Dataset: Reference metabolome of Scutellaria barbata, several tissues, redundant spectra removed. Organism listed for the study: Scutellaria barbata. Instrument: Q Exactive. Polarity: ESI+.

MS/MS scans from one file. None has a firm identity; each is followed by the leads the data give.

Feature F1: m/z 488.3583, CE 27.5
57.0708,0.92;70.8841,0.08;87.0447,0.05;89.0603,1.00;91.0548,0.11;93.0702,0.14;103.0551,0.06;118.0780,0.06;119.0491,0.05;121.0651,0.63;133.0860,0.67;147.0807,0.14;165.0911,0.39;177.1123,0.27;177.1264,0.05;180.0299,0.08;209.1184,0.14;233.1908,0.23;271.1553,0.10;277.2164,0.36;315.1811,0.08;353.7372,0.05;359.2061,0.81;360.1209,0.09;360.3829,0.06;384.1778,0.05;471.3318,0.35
Likely CC(C)(C)CC(C)(C)c1ccc(OCCOCCOCCOCCOCCOCCO)cc1 (C26H46O7, [M+NH4]+). Likely class: Benzene and substituted derivatives.
Chance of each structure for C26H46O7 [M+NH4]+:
CC(C)(C)CC(C)(C)c1ccc(OCCOCCOCCOCCOCCOCCO)cc1 (78%)
none of these (22%)
Fragment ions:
57.0708: C4H9+ from *C(C)(C)C
87.0447: C4H7O2+
91.0548: C7H7+
93.0702: C7H9+
103.0551: C8H7+
119.0491: C8H7O+
121.0651: C8H9O+
147.0807: C10H11O+
165.0911: C10H13O2+
180.0299: C8H6NO4+
209.1184: C12H17O3+
233.1908: C16H25O+ from *CCOc1ccc(C(C)(C)CC(C)(C)C)cc1
271.1553: C14H23O5+
315.1811: C16H27O6+
359.2061: C18H31O7+ from *c1ccc(OCCOCCOCCOCCOCCOCCO)cc1
471.3318: C26H47O7+ (NH3 lost)

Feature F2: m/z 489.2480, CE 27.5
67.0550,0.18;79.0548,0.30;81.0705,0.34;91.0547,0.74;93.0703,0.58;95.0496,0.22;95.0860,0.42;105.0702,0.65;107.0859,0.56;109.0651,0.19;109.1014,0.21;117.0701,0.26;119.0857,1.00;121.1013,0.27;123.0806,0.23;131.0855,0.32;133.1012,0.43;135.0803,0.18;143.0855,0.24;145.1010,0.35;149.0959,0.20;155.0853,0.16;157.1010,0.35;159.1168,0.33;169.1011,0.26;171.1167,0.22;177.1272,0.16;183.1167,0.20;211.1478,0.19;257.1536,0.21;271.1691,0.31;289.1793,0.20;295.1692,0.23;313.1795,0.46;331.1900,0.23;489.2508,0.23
Ion formula probably C27H37O8+.
Fragment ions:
67.0550: C5H7+
79.0548: C6H7+
81.0705: C6H9+
91.0547: C7H7+
93.0703: C7H9+
95.0496: C6H7O+
95.0860: C7H11+
105.0702: C8H9+
107.0859: C8H11+
109.0651: C7H9O+
109.1014: C8H13+
117.0701: C9H9+
119.0857: C9H11+
121.1013: C9H13+
123.0806: C8H11O+
131.0855: C10H11+
133.1012: C10H13+
135.0803: C9H11O+
143.0855: C11H11+
145.1010: C11H13+
149.0959: C10H13O+
155.0853: C12H11+
157.1010: C12H13+
159.1168: C12H15+
169.1011: C13H13+
171.1167: C13H15+
177.1272: C12H17O+
183.1167: C14H15+
211.1478: C16H19+
257.1536: C17H21O2+
271.1691: C18H23O2+
289.1793: C18H25O3+
295.1692: C20H23O2+
313.1795: C20H25O3+
331.1900: C20H27O4+
489.2508: C27H37O8+ (precursor)

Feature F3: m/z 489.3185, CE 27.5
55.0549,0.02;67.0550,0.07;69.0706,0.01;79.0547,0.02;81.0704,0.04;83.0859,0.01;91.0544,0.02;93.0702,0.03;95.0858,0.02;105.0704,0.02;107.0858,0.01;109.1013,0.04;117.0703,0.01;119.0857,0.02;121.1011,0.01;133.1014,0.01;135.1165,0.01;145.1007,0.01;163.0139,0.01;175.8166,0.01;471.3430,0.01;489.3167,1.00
Ion formula probably C27H46NaO6+.
Fragment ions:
55.0549: C4H7+
67.0550: C5H7+
69.0706: C5H9+
79.0547: C6H7+
81.0704: C6H9+
83.0859: C6H11+
91.0544: C7H7+
93.0702: C7H9+
95.0858: C7H11+
105.0704: C8H9+
107.0858: C8H11+
109.1013: C8H13+
117.0703: C9H9+
119.0857: C9H11+
121.1011: C9H13+
133.1014: C10H13+
135.1165: C10H15+
145.1007: C11H13+
489.3167: C27H46NaO6+ (precursor)
